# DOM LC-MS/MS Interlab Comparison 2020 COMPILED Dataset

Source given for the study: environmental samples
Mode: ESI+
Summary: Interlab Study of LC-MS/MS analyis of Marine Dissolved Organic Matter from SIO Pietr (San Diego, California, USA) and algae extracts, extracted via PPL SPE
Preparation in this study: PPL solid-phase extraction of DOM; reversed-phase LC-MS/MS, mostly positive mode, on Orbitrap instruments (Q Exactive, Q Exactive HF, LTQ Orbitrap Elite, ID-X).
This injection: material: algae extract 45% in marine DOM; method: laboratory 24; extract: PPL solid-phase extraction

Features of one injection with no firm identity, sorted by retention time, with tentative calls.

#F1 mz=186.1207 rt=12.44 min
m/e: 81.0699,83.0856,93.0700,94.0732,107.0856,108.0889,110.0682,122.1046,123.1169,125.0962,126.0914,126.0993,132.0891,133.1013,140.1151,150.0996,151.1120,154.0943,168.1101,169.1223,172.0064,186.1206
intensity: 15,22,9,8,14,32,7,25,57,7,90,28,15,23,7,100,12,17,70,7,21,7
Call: Composition C10H17O3+; not identified further. The selected precursor is its M+1 isotope peak.

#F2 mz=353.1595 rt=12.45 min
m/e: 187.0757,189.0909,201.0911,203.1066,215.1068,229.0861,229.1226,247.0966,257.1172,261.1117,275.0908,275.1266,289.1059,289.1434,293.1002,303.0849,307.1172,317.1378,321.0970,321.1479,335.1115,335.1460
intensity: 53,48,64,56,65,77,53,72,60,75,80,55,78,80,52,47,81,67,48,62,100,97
label: C12H11O2+,C12H13O2+,C13H13O2+,C13H15O2+,C14H15O2+,-,C15H17O2+,C14H15O4+,C16H17O3+ loss of C2H8O4,C15H17O4+ loss of C3H8O3,C15H15O5+ loss of C3H10O2,-,-,C17H21O4+ loss of CH2O2 + H2O,-,-,C16H19O6+ loss of C2H6O,C18H21O5+ loss of 2 H2O,-,-,-,-
Call: Likely formula C18H24O7 ([M+H]+, ion C18H25O7+). Confidence 0.97.

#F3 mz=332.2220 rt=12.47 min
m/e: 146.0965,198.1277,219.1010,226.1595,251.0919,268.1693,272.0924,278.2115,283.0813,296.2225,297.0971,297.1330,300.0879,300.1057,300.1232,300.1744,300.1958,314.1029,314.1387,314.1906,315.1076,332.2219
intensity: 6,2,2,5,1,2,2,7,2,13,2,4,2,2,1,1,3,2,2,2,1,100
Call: Best ion formula, uncertain: C20H30NO3+.
